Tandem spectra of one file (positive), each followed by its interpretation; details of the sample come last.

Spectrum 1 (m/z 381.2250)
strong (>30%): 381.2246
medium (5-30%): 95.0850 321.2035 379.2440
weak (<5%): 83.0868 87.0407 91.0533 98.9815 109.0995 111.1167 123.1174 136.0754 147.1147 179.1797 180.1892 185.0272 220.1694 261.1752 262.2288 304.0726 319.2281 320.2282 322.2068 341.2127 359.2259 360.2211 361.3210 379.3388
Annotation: Ion formula probably C19H34NaO6+. tR 5.1 min.

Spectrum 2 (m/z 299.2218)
strong (>30%): 95.0848 [C7H11+] 109.1005 [C8H13+ loss of C9H18O4] 123.1161 [C9H15+ loss of C8H16O4] 179.1788 [C13H23+ loss of C4H8O4]
medium (5-30%): 75.0457 79.0524 80.0564 81.0674 82.0717 83.0861 [C6H11+] 93.0691 [C7H9+] 97.0984 110.1039 111.1163 [C8H15+ loss of C9H16O4] 135.1150 137.1346 151.1498 167.0651 175.1516 211.2045 [C14H27O+ loss of C3H4O3] 243.1073 257.1918 261.2350 264.2450 279.2335 282.2867 283.2798 284.2976
Annotation: Ion formula probably C17H31O4+. Estimated probability 0.87. tR 5.1 min.

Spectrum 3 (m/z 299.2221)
strong (>30%): 81.0679 95.0852 [C7H11+] 109.1006 [C8H13+ loss of C9H18O4] 123.1165 [C9H15+ loss of C8H16O4] 137.1331 179.1788 [C13H23+ loss of C4H8O4]
medium (5-30%): 82.0714 93.0681 98.1022 111.1179 125.1315 [C9H17+ loss of C8H14O4] 139.1495 147.1148 151.1155 153.1178 159.0209 161.1331 165.1252 180.1837 188.1662 215.0846 243.1122 245.2224 257.2432 279.2316 282.2734
weak (<5%): 95.0493 [C6H7O+] 110.9143
Annotation: Ion formula probably C17H31O4+. A better scan would help confirm this. Estimated probability 0.81. tR 5.1 min.

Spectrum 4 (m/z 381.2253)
strong (>30%): 381.2248 [C19H34NaO6+ precursor]
medium (5-30%): 321.2041 [C19H29O4+ loss of H5NaO2] 379.2469
weak (<5%): 81.0682 91.0556 95.0862 109.1010 [C8H13+] 123.1153 [C9H15+] 179.1782 [C13H23+] 185.0303 261.1825 262.1901 319.2176 322.2072 341.2136 359.2236 379.3359
Annotation: Ion formula probably C19H34NaO6+. A better scan would help confirm this. Estimated probability 0.78. tR 5.1 min.

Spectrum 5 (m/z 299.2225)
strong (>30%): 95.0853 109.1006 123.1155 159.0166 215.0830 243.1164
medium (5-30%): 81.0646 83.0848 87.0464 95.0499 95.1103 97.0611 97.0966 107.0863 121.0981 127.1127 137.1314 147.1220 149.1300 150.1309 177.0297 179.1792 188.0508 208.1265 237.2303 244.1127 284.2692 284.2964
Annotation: Ion formula probably C17H31O4+. A better scan would help confirm this. Some main peaks are unassigned, so the spectrum may be mixed. tR 5.1 min.

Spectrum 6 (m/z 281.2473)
strong (>30%): 81.0699 [C6H9+] 83.0844 [C6H11+ loss of C12H22O2] 97.1011 [C7H13+ loss of C11H20O2] 109.1002 [C8H13+ loss of C10H20O2] 111.1148 137.0932 149.0237 150.0260 151.1113 [C10H15O+ loss of C8H18O] 245.2263 [C18H29+ loss of 2 H2O] 263.2380
medium (5-30%): 95.0841 [C7H11+ loss of C11H22O2] 107.0854 [C8H11+ loss of C10H22O2] 121.1008 [C9H13+ loss of C9H20O2] 123.1168 [C9H15+ loss of C9H18O2] 133.0997 [C10H13+ loss of C8H20O2] 137.1308 139.1514 147.1159 [C11H15+ loss of C7H18O2] 149.1322 [C11H17+ loss of C7H16O2] 161.1295 163.1480 [C12H19+ loss of C6H14O2] 165.1292 175.1481 179.1429 [C12H19O+ loss of C6H14O] 207.1735 [C14H23O+ loss of C4H10O] 219.2106 [C16H27+ loss of C2H6O2] 246.2284
Annotation: Ion formula C18H33O2+; adduct and structure open. Estimated probability 1.00. tR 5.1 min.

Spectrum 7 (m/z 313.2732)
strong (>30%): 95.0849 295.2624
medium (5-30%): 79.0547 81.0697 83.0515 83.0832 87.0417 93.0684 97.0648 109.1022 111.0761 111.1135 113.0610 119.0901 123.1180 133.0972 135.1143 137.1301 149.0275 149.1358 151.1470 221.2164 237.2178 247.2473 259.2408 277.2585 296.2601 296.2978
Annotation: Ion formula C19H37O3+; adduct and structure open. tR 5.1 min.

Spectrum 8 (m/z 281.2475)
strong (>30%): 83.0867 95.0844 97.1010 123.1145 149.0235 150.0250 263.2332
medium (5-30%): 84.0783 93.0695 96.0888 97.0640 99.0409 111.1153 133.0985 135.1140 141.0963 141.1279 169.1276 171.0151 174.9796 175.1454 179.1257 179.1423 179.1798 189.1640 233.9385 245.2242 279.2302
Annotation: Ion formula C18H33O2+; adduct and structure open. Some main peaks are unassigned, so the spectrum may be mixed. tR 5.2 min.

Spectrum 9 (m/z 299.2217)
strong (>30%): 81.0693 [C6H9+] 95.0848 [C7H11+] 123.1160 [C9H15+ loss of C8H16O4] 179.1788 [C13H23+ loss of C4H8O4]
medium (5-30%): 80.0581 84.0875 97.1006 [C7H13+] 105.0519 109.1012 [C8H13+ loss of C9H18O4] 121.1042 125.0962 [C8H13O+ loss of C9H18O3] 160.1160 173.0963 178.0723 187.0659 204.1834 223.0302 225.1838 [C14H25O2+ loss of C3H6O2] 239.1941 239.2349 243.1148 254.2819 266.1461 280.2398 282.2779 284.1401 284.3010 297.2466
Annotation: Ion formula probably C17H31O4+. Estimated probability 0.83. tR 5.2 min.

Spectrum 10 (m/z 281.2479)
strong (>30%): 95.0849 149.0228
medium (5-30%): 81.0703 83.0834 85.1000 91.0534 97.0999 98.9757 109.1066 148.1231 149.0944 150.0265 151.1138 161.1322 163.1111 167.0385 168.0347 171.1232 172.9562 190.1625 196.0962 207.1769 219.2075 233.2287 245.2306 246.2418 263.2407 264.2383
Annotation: Ion formula probably C18H33O2+. Some main peaks are unassigned, so the spectrum may be mixed. tR 5.2 min.

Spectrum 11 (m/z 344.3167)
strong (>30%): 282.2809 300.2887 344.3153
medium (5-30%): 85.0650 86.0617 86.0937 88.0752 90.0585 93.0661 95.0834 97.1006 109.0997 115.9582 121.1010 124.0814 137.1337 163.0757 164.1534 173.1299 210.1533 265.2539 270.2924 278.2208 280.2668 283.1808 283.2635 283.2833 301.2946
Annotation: Ion formula probably C20H42NO3+. tR 5.2 min.

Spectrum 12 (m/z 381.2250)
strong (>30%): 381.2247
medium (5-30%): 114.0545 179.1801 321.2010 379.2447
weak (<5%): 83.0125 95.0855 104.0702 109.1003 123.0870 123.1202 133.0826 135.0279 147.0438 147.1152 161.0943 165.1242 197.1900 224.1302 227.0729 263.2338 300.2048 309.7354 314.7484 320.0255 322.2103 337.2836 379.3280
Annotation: Ion formula probably C19H34NaO6+. A better scan would help confirm this. tR 5.2 min.

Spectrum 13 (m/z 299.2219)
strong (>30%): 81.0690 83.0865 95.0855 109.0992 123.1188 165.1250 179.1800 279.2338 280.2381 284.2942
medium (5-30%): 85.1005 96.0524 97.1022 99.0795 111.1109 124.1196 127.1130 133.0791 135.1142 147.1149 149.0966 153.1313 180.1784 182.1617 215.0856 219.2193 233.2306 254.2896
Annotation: Ion formula probably C17H31O4+. Some main peaks are unassigned, so the spectrum may be mixed. tR 5.2 min.

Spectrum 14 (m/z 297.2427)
strong (>30%): 169.1584 [C11H21O+ loss of C7H12O2] 183.1381 [C11H19O2+ loss of C7H14O] 251.2357 [C17H31O+ loss of CH2O2] 279.2321
medium (5-30%): 81.0694 [C6H9+] 83.0836 93.0701 [C7H9+] 95.0848 [C7H11+] 97.1014 [C7H13+] 107.0863 109.1007 [C8H13+ loss of C10H20O3] 121.1009 [C9H13+ loss of C9H20O3] 123.1173 125.0950 [C8H13O+ loss of C10H20O2] 135.1155 [C10H15+ loss of C8H18O3] 137.1314 [C10H17+ loss of C8H16O3] 141.1281 153.1264 [C10H17O+ loss of C8H16O2] 165.1247 171.1014 [C9H15O3+ loss of C9H18] 184.1388 189.1102 243.2114 252.2381 261.2222 262.2245 280.2339 297.2431 [C18H33O3+ precursor]
Annotation: C18H33O3+; most likely C18H32O3 as [M+H]+. No structure assigned. Estimated probability 0.83. tR 5.3 min.

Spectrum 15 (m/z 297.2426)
strong (>30%): 183.1376 [C11H19O2+ loss of C7H14O] 251.2368 [C17H31O+ loss of CH2O2] 279.2323
medium (5-30%): 81.0690 [C6H9+] 83.0846 [C6H11+] 95.0849 [C7H11+] 97.1006 [C7H13+] 109.1008 [C8H13+ loss of C10H20O3] 121.1009 [C9H13+ loss of C9H20O3] 123.1160 [C9H15+ loss of C9H18O3] 125.0954 [C8H13O+ loss of C10H20O2] 135.1161 [C10H15+ loss of C8H18O3] 141.1261 [C9H17O+ loss of C9H16O2] 153.1270 [C10H17O+ loss of C8H16O2] 169.1577 [C11H21O+ loss of C7H12O2] 184.1405 189.1127 233.2234 252.2397 261.2206 [C18H29O+ loss of 2 H2O] 280.2358 297.2417 [C18H33O3+ precursor]
weak (<5%): 93.0703 [C7H9+] 99.0808 [C6H11O+ loss of C12H22O2] 137.1307 151.1497 243.2129
Annotation: C18H33O3+; most likely C18H32O3 as [M+H]+. No structure assigned. Estimated probability 0.83. tR 5.3 min.

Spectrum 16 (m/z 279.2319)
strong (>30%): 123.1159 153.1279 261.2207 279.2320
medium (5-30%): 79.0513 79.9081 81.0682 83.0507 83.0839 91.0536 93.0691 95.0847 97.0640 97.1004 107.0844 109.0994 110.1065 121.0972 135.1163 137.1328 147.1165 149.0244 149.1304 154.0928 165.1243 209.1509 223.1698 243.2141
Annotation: Ion formula C18H31O2+; adduct and structure open. tR 5.3 min.

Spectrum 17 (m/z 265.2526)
strong (>30%): 247.2424 265.2523 [C18H33O+ precursor]
medium (5-30%): 81.0697 [C6H9+ loss of C12H24O] 83.0850 [C6H11+ loss of C12H22O] 93.0684 95.0853 [C7H11+ loss of C11H22O] 97.1010 [C7H13+ loss of C11H20O] 109.1007 [C8H13+ loss of C10H20O] 111.1163 [C8H15+ loss of C10H18O] 121.1001 [C9H13+ loss of C9H20O] 123.1167 [C9H15+ loss of C9H18O] 135.1166 [C10H15+ loss of C8H18O] 149.1323 [C11H17+ loss of C7H16O] 177.1656 248.2473
weak (<5%): 79.0524 85.0632 85.1006 [C6H13+ loss of C12H20O] 97.0636 [C6H9O+ loss of C12H24] 107.0850 [C8H11+ loss of C10H22O] 111.0782 113.0956 [C7H13O+ loss of C11H20] 125.0966 137.1338 151.1475 [C11H19+ loss of C7H14O] 163.1460 165.1616 191.1801
Annotation: Ion formula C18H33O+; adduct and structure open. Likely class: Fatty Acyls. Estimated probability 1.00. tR 5.4 min.

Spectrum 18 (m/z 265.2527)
strong (>30%): 247.2420 265.2525 [C18H33O+ precursor]
medium (5-30%): 79.0531 [C6H7+ loss of C12H26O] 81.0691 [C6H9+ loss of C12H24O] 83.0848 [C6H11+ loss of C12H22O] 93.0689 [C7H9+ loss of C11H24O] 95.0847 [C7H11+ loss of C11H22O] 97.1001 [C7H13+ loss of C11H20O] 109.1012 [C8H13+ loss of C10H20O] 111.0802 [C7H11O+ loss of C11H22] 111.1158 [C8H15+ loss of C10H18O] 121.1008 [C9H13+ loss of C9H20O] 123.1161 [C9H15+ loss of C9H18O] 135.1158 [C10H15+ loss of C8H18O] 149.1317 [C11H17+ loss of C7H16O] 163.1485 177.1643
weak (<5%): 85.0649 [C5H9O+ loss of C13H24] 91.0538 [C7H7+ loss of C11H26O] 97.0638 [C6H9O+ loss of C12H24] 107.0859 [C8H11+ loss of C10H22O] 113.0945 125.1318 [C9H17+ loss of C9H16O] 137.1334 139.1112 [C9H15O+ loss of C9H18] 151.1469 [C11H19+ loss of C7H14O] 191.1801 248.2447
Annotation: Ion formula C18H33O+; adduct and structure open. Estimated probability 1.00. tR 5.4 min.

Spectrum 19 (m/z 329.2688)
strong (>30%): 81.0692 [C6H9+] 95.0849 [C7H11+] 109.1005 [C8H13+]
medium (5-30%): 79.0530 [C6H7+] 83.0848 [C6H11+] 93.0692 [C7H9+] 97.0681 97.0993 107.0825 121.1008 [C9H13+] 123.1168 [C9H15+] 135.1164 [C10H15+ loss of C9H22O4] 137.1314 [C10H17+ loss of C9H20O4] 149.1331 151.1478 [C11H19+ loss of C8H18O4] 187.1140 233.2258 [C17H29+ loss of C2H8O4] 251.2368 [C17H31O+ loss of C2H6O3] 293.2477 310.3087
weak (<5%): 96.0880 110.1063 111.1138 177.1655 191.1818
Annotation: Tentatively Avocadene 1-acetate, C=CCCCCCCCCCCCC(O)CC(O)COC(C)=O or a related isomer (C19H36O4, [M+H]+). Estimated probability 0.67. tR 5.5 min.
Possible structures for C19H36O4 [M+H]+ (probability): Avocadene 1-acetate, C=CCCCCCCCCCCCC(O)CC(O)COC(C)=O (0.67); [(3R,5R)-1,3-dihydroxyheptadec-16-en-5-yl] acetate, C=CCCCCCCCCCCC(CC(O)CCO)OC(C)=O (0.07); 3,5-dihydroxyheptadec-16-enyl acetate, C=CCCCCCCCCCCC(O)CC(O)CCOC(C)=O (0.05); 1,5-dihydroxyheptadec-16-en-3-yl acetate, C=CCCCCCCCCCCC(O)CC(CCO)OC(C)=O (0.04); other (0.17)

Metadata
Organism or sample type: Homo sapiens
Instrument: maXis
Run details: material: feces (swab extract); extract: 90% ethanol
Dataset: AMG 500 09202016
